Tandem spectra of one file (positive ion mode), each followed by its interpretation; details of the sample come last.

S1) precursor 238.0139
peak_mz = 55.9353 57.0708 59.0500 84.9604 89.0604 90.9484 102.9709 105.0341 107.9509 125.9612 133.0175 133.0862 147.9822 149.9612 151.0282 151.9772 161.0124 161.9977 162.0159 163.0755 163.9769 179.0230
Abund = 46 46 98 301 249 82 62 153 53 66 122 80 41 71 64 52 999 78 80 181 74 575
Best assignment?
Reads as calcium adduct ion (CaC8H7N4ONa+). Observed at 5.3 min.

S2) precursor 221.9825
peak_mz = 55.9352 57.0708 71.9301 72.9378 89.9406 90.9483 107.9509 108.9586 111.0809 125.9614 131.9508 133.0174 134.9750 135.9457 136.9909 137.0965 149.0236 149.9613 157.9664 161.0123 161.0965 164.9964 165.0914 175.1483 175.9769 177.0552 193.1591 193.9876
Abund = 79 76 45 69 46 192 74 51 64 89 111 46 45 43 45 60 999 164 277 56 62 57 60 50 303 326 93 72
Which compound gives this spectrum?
Mass differences fit CH2O2 to 175.9769, CH2O2 + H2O to 157.9664. Observed at 5.3 min.

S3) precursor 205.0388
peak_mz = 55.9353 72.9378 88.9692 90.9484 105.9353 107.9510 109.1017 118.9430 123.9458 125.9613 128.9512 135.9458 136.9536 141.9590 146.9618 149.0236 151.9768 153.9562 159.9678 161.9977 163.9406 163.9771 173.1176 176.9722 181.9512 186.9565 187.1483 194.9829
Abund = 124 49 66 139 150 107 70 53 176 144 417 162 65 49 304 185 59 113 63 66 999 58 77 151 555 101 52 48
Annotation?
Reads as inorganic or metal-containing ion. Observed at 5.3 min.

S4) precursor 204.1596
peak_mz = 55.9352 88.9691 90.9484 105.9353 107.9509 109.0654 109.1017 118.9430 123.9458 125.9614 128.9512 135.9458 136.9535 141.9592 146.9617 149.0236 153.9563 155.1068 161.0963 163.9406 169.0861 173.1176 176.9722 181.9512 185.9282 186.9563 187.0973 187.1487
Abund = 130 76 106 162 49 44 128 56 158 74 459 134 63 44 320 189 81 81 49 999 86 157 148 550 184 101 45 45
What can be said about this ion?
Mass differences fit CH5N to 173.1176. Observed at 5.3 min.

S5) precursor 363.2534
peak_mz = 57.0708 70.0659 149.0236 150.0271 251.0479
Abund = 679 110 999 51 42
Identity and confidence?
Low-mass fragments fit 70.0659 C4H8N+, 57.0708 C4H9+. Observed at 5.3 min.

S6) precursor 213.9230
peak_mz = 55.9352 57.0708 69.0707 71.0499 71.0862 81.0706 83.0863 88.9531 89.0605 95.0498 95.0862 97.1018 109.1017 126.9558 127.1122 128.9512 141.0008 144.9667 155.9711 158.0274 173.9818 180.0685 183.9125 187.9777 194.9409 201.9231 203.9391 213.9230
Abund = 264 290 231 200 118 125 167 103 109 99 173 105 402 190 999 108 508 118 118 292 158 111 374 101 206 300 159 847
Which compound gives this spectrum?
Mass differences fit CH2O to 183.9125. Observed at 5.3 min.

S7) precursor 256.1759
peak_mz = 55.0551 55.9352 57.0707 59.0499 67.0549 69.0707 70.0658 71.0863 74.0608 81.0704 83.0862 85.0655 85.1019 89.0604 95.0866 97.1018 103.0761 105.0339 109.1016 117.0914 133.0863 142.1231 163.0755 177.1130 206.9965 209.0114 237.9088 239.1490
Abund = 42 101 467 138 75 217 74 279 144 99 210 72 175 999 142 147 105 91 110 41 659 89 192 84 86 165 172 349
ann = [C4H7+] - [C4H9+] [C3H7O+] [C5H7+] [C5H9+] [C4H8N+] [C5H11+] [C3H8NO+] [C6H9+] [C6H11+] [C5H9O+] [C6H13+] [C4H9O2+] [C7H11+] [C7H13+] [C5H11O2+] [C7H5O+] [C8H13+] [C6H13O2+] [C6H13O3+] [C8H16NO+] - [C8H17O4+ (C2H9NO2 lost)] - - - -
What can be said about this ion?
Best ion formula, uncertain: C10H26NO6+. Observed at 5.3 min.

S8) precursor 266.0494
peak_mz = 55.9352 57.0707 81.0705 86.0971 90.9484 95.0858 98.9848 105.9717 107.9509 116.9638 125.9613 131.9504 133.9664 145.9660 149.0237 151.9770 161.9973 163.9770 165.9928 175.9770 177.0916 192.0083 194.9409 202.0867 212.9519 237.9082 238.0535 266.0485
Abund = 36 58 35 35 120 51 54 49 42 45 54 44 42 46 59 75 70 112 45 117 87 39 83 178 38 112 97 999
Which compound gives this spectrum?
Low-mass fragments fit 81.0705 C6H9+, 57.0707 C4H9+. Observed at 5.3 min.

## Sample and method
Source given for the study: environmental samples
Study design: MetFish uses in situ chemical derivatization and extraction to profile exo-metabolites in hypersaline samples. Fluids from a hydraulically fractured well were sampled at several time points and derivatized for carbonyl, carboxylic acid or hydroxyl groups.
Material: fracking fluid
Method: amino acid targeted analysis
Title: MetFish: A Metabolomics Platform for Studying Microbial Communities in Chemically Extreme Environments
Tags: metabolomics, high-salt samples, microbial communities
